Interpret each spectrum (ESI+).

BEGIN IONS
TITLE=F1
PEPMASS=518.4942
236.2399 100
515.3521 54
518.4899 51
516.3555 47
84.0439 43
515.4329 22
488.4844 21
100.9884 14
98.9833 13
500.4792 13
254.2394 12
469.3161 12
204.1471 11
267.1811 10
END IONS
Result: Best ion formula, uncertain: C34H64NO2+. Much of the strong signal is not assigned to this ion. Elutes at 9.4 min.

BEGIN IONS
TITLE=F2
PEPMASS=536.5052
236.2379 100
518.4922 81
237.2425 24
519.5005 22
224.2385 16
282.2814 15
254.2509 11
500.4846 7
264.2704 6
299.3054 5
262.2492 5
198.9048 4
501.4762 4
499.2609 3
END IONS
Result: C34H66NO3+; most likely C34H65NO3 as [M+H]+. No structure assigned. A better scan would help confirm this. Elutes at 9.4 min.

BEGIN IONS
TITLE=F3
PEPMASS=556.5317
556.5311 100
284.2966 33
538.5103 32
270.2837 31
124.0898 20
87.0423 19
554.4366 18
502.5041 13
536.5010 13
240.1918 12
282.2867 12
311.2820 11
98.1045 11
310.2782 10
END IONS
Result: Ion formula C34H70NO4+; adduct and structure open. A better scan would help confirm this. Elutes at 9.4 min.

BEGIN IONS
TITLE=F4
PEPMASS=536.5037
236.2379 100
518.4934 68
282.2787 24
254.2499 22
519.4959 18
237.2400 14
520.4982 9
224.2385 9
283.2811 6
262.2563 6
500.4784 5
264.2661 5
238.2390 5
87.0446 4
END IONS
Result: C34H66NO3+; most likely C34H65NO3 as [M+H]+. No structure assigned. A better scan would help confirm this. Elutes at 9.4 min.

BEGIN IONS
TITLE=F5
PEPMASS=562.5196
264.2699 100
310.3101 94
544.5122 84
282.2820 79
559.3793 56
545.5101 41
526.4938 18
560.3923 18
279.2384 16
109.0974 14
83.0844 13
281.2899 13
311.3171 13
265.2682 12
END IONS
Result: Ion formula C36H68NO3+; adduct and structure open. A better scan would help confirm this. Elutes at 9.4 min.

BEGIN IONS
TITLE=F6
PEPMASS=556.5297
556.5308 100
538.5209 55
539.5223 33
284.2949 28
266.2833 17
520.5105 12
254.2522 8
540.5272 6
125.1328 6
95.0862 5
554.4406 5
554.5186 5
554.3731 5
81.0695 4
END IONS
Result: Probably Cer 34:0;O3, C34H69NO4, as [M+H]+. Elutes at 9.4 min.

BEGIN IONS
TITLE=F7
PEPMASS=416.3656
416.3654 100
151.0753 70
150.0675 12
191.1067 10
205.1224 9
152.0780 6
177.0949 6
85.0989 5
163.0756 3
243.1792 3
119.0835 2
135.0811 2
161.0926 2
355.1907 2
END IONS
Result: Formula candidates: C24H51NO2P+ 0.11. Elutes at 9.4 min.

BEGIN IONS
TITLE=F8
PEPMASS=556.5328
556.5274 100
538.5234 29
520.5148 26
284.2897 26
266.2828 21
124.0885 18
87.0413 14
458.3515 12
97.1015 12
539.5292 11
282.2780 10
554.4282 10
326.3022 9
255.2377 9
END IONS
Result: Ion formula C34H70NO4+; adduct and structure open. A better scan would help confirm this. Elutes at 9.5 min.

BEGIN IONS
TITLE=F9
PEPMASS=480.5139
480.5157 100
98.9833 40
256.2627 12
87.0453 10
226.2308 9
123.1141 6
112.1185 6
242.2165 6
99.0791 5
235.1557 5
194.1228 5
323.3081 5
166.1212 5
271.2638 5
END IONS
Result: Best ion formula, uncertain: C32H66NO+. A better scan would help confirm this. Elutes at 9.5 min.

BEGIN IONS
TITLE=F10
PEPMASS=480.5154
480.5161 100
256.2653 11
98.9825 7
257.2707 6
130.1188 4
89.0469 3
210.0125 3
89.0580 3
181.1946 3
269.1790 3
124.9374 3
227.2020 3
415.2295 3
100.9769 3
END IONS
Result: Best ion formula, uncertain: C32H66NO+. Elutes at 9.5 min.

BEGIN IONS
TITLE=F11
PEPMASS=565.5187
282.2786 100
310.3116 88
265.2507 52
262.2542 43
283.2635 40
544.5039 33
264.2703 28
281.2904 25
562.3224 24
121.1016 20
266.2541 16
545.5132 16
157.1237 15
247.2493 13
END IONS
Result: Best ion formula, uncertain: C36H69O4+. Much of the strong signal is not assigned to this ion. Elutes at 9.6 min.

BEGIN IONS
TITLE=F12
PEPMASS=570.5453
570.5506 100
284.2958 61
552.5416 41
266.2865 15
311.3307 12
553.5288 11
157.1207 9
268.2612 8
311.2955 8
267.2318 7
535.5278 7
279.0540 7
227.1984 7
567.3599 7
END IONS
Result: No confident match or formula. Elutes at 9.6 min.

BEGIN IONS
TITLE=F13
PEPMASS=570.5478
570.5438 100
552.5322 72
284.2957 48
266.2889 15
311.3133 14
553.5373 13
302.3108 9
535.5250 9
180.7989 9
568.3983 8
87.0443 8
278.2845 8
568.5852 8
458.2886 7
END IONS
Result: Best ion formula, uncertain: C35H72NO4+. Elutes at 9.6 min.

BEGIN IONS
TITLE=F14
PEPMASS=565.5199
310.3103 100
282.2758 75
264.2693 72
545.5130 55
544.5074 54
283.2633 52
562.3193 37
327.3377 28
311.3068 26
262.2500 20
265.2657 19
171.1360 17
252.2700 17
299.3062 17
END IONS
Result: Best ion formula, uncertain: C36H69O4+. Much of the strong signal is not assigned to this ion. Elutes at 9.6 min.

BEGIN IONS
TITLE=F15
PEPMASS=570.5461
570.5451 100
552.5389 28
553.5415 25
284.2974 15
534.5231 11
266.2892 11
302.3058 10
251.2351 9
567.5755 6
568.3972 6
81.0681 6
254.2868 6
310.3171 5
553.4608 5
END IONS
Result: Best ion formula, uncertain: C35H72NO4+. Elutes at 9.6 min.

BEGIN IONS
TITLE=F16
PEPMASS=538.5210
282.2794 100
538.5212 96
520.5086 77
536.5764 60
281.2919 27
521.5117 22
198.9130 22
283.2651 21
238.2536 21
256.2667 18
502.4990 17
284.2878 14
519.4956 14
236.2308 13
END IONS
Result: C34H68NO3+; most likely C34H67NO3 as [M+H]+. No structure assigned. Elutes at 9.6 min.

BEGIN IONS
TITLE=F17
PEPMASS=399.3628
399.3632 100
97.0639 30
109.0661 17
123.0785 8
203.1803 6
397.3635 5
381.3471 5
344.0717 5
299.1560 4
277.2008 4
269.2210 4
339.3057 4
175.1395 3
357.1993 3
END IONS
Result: C28H47O+; most likely C28H46O as [M+H]+. No structure assigned. Elutes at 9.6 min.

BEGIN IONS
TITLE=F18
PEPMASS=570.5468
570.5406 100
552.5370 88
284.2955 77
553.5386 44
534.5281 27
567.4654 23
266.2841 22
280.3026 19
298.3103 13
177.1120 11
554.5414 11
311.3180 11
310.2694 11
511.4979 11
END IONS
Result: C35H72NO4+; most likely C35H71NO4 as [M+H]+. No structure assigned. Class: Sphingolipids. Elutes at 9.6 min.

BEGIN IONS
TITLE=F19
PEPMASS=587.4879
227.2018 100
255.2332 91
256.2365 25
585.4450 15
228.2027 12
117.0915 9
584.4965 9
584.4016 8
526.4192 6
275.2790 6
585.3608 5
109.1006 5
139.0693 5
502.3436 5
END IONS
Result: Best ion formula, uncertain: C34H67O7+. A better scan would help confirm this. Elutes at 9.6 min.

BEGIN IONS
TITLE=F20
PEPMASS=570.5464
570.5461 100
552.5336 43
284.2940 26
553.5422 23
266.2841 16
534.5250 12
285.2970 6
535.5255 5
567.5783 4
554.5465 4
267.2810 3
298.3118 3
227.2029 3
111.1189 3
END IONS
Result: A weak lead: Cer 35:0;O3, C35H71NO4, [M+H]+. Elutes at 9.7 min.

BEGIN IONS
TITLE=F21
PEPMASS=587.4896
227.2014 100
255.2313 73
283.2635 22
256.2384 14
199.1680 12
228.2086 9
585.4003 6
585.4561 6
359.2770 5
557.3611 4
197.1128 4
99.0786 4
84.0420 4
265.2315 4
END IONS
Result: C34H67O7+; most likely C34H66O7 as [M+H]+. No structure assigned. Elutes at 9.7 min.
Candidates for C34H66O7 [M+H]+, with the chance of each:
- CCCCCCCCCCCCCC(=O)OCCOCCOCCOCCOC(=O)CCCCCCCCCCC (in silico): 21%
- none of these: 79%

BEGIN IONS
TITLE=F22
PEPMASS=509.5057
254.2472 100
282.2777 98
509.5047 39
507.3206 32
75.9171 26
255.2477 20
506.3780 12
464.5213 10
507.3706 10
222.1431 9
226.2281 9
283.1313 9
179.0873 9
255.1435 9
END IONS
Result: Best ion formula, uncertain: C32H65N2O2+. A better scan would help confirm this. Elutes at 9.7 min.
Candidates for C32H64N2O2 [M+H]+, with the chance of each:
- N-[2-(tetradecanoylamino)ethyl]hexadecanamide, CCCCCCCCCCCCCCCC(=O)NCCNC(=O)CCCCCCCCCCCCC: 9%
- N-[4-(tetradecanoylamino)butyl]tetradecanamide, CCCCCCCCCCCCCC(=O)NCCCCNC(=O)CCCCCCCCCCCCC: 3%
- none of these: 88%

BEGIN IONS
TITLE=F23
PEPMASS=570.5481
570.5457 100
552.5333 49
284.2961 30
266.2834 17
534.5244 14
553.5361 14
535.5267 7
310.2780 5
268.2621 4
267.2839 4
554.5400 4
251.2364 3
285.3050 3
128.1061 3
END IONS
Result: C35H72NO4+; most likely C35H71NO4 as [M+H]+. No structure assigned. Class: Sphingolipids. A better scan would help confirm this. Elutes at 9.7 min.

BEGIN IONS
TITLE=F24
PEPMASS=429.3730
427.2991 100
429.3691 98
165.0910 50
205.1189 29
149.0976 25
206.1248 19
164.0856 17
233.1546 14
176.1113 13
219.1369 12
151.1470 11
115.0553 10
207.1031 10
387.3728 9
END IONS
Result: Best ion formula, uncertain: C29H49O2+. Elutes at 9.7 min.

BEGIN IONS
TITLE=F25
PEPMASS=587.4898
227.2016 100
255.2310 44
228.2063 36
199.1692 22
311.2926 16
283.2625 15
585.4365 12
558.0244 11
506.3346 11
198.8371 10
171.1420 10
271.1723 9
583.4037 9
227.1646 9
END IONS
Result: Best ion formula, uncertain: C34H67O7+. Elutes at 9.7 min.

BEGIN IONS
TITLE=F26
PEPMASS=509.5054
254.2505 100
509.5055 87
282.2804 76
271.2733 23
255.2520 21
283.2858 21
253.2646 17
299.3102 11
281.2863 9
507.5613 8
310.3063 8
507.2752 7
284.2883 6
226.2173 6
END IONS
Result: Best ion formula, uncertain: C32H65N2O2+. A better scan would help confirm this. Elutes at 9.7 min.

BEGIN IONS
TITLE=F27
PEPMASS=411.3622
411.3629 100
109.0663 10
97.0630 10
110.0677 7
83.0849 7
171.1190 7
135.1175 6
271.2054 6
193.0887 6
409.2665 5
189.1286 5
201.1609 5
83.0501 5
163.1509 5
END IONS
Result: Best ion formula, uncertain: C29H47O+. Elutes at 9.7 min.

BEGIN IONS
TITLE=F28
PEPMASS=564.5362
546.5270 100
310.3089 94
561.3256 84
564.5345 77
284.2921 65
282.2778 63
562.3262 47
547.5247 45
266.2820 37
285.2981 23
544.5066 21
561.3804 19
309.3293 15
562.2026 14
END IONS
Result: Ion formula C36H70NO3+; adduct and structure open. A better scan would help confirm this. Elutes at 9.7 min.

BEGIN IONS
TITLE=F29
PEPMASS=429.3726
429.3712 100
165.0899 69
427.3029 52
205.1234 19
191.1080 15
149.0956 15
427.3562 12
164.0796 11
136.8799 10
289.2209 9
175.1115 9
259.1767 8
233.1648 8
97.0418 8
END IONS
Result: Ion formula C29H49O2+; adduct and structure open. Elutes at 9.7 min.

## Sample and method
Organism: Homo sapiens
Instrument: maXis
Study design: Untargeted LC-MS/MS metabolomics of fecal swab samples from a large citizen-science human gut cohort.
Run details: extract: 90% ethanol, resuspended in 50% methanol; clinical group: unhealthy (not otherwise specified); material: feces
Dataset: AmericanGut3K dataset
